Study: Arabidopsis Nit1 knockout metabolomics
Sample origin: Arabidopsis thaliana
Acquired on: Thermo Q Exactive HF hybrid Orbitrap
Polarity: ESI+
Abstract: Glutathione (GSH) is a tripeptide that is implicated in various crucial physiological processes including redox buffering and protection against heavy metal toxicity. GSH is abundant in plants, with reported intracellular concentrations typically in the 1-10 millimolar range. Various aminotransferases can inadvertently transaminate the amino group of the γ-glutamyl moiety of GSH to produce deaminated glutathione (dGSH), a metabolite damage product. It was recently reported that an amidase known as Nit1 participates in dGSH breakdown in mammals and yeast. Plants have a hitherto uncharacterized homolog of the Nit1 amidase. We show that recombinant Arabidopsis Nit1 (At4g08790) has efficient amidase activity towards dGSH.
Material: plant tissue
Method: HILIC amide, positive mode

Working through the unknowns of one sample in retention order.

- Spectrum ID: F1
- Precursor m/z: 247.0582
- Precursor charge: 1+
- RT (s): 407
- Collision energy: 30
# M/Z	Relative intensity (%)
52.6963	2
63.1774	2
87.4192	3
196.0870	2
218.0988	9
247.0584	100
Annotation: Ion formula C11H12NaO5+; adduct and structure open. This ion alone may not settle the call.

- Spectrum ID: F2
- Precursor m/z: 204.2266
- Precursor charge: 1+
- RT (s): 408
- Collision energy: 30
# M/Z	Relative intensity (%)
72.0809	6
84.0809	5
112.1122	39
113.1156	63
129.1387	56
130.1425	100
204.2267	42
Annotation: Ion formula C10H27N4+; adduct and structure open. The selected precursor is its M+1 isotope peak.

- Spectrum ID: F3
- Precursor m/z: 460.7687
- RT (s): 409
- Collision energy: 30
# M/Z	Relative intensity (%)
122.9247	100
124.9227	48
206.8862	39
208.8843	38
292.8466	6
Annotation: Reads as inorganic or metal-containing ion.
